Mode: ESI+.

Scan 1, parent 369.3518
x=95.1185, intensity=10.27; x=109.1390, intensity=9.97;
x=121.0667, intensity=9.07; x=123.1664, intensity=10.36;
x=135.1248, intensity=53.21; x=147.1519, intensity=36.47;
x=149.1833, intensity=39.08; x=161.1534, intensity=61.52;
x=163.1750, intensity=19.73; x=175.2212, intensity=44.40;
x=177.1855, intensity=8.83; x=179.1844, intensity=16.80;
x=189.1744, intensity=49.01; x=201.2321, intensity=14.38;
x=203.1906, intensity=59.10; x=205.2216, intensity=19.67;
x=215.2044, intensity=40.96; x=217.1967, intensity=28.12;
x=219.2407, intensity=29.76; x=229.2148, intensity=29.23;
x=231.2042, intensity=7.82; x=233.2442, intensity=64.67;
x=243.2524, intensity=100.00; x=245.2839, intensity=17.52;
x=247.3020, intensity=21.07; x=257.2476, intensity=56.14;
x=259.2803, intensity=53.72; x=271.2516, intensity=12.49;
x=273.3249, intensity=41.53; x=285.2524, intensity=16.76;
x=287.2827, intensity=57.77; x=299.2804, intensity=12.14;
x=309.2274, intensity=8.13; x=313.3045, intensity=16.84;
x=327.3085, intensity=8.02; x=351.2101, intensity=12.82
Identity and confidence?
Ion formula C27H45+; adduct and structure open. This scan alone may not settle the call. Much of the strong signal is not assigned to this ion. It comes off at 1793 s.

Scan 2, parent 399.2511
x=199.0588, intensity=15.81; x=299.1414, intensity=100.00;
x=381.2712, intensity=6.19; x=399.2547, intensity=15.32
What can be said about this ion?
Ion formula C18H40O7P+; adduct and structure open. This scan alone may not settle the call. Much of the strong signal is not assigned to this ion. It comes off at 1803 s.

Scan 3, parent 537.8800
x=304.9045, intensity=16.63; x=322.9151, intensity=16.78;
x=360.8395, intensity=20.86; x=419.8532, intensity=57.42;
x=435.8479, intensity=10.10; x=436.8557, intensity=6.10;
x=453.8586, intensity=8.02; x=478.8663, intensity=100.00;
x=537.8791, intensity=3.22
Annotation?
Likely inorganic or metal-containing ion. It comes off at 1798 s.

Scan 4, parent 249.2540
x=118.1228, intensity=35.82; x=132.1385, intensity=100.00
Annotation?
By mass alone: 132.1385 C7H18NO+, 118.1228 C6H16NO+. It comes off at 1801 s.

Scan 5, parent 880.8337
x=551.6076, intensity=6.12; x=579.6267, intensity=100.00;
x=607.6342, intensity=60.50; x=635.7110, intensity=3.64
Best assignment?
Best ion formula, uncertain: C55H110NO6+. It comes off at 1793 s.

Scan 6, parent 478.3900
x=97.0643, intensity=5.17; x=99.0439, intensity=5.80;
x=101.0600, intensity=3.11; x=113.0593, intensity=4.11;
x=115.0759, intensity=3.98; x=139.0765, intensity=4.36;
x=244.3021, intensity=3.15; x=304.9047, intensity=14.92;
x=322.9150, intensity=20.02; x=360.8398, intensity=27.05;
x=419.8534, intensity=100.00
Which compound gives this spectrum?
Best ion formula, uncertain: C29H52NO4+. This scan alone may not settle the call. Much of the strong signal is not assigned to this ion. It comes off at 1795 s.

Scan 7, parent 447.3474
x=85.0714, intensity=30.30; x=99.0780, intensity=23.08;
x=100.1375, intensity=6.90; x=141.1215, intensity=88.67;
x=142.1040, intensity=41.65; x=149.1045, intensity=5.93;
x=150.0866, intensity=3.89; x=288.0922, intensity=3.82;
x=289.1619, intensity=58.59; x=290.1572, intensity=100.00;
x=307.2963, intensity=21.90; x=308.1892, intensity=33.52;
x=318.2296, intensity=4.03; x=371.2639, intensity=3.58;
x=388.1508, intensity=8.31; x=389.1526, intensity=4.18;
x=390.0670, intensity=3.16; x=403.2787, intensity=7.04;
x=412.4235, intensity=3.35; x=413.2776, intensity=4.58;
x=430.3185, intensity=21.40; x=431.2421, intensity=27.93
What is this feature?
Best ion formula, uncertain: C28H47O4+. This scan alone may not settle the call. Much of the strong signal is not assigned to this ion. It comes off at 1799 s.

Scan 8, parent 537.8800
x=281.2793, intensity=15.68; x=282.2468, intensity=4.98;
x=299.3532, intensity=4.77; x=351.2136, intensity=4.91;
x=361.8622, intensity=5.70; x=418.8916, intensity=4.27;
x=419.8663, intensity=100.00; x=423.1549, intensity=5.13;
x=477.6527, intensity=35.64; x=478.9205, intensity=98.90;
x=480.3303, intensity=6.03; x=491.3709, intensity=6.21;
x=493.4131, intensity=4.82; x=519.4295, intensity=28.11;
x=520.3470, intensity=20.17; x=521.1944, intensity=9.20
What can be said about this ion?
Likely inorganic or metal-containing ion. This scan alone may not settle the call. It comes off at 1798 s.

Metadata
Acquired on: LTQ Velos ETD
Run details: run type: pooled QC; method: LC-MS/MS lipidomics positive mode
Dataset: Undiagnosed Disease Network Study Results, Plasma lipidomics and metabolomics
